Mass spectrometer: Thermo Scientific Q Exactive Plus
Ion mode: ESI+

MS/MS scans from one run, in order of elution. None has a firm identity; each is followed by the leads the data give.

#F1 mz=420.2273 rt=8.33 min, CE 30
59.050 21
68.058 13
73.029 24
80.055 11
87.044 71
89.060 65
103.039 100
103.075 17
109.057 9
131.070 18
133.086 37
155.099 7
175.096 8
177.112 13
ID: Fragments with one fitting formula: 131.070 C6H11O3+, 103.075 C5H11O2+, 103.039 C4H7O3+, 89.060 C4H9O2+, 87.044 C4H7O2+, 73.029 C3H5O2+, 59.050 C3H7O+.

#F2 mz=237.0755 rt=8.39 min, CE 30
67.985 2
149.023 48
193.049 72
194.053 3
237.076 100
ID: Ion C12H13O5+, likely [M+H]+ of C12H12O5; structure open.
Candidates, with the chance of each: O=C1OCCOCCOC(=O)c2cccc1c2 as [M+H]+ 0.13; O=C1OCCOCCOC(=O)c2ccc1cc2 as [M+H]+ 0.12; O=C1OCCOCCOC(=O)c2ccccc21 as [M+H]+ 0.08; Bis(2-Hydroxyethyl) terephthalate, O=C(OCCO)c1ccc(C(=O)OCCO)cc1 as [M+H-H2O]+ 0.06; none of these 0.61
Assigned peaks: 237.076 = C12H13O5+ (precursor); 193.049 = C10H9O4+ loss of C2H4O; 149.023 = C8H5O3+ loss of C4H8O2

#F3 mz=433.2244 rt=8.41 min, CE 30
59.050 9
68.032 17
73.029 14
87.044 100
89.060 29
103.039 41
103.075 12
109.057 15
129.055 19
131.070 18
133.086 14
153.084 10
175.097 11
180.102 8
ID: Fragments with one fitting formula: 131.070 C6H11O3+, 129.055 C6H9O3+, 103.075 C5H11O2+, 103.039 C4H7O3+, 89.060 C4H9O2+, 87.044 C4H7O2+, 73.029 C3H5O2+, 59.050 C3H7O+. The spectrum may be mixed.

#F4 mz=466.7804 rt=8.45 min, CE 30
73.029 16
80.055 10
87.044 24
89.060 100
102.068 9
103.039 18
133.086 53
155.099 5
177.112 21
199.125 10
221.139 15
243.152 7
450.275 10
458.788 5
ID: Fragments with one fitting formula: 103.039 C4H7O3+, 89.060 C4H9O2+, 87.044 C4H7O2+, 73.029 C3H5O2+. The spectrum may be mixed.

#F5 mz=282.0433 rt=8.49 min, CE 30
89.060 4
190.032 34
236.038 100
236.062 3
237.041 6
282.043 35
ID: Precursor loses CH2O2 to 236.038. Formula candidates: C12H12NO5S+ 0.85. If right, neutral C12H11NO5S, [M+H]+. Assuming C12H12NO5S+: assigned ions: 236.038 C11H10NO3S+, 190.032 C10H8NOS+.

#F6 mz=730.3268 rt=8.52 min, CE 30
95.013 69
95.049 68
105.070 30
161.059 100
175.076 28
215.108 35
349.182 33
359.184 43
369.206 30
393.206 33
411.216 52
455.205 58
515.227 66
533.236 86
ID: Best ion formula, uncertain: C34H52NO16+.
Assigned peaks: 411.216 = C25H31O5+; 393.206 = C25H29O4+; 369.206 = C23H29O4+; 349.182 = C26H23N+•; 215.108 = C14H15O2+; 175.076 = C11H11O2+; 161.059 = C10H9O2+; 105.070 = C8H9+; 95.049 = C6H7O+; 95.013 = C5H3O2+

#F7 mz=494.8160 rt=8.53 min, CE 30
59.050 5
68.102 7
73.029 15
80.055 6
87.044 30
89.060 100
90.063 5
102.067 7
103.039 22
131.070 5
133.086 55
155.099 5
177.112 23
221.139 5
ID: Fragments with one fitting formula: 103.039 C4H7O3+, 89.060 C4H9O2+, 87.044 C4H7O2+, 73.029 C3H5O2+. The spectrum may be mixed.

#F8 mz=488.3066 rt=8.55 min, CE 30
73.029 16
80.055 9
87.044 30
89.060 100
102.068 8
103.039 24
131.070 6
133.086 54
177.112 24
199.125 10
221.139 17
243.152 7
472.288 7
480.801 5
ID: Fragments with one fitting formula: 131.070 C6H11O3+, 103.039 C4H7O3+, 89.060 C4H9O2+, 87.044 C4H7O2+, 73.029 C3H5O2+. The spectrum may be mixed.
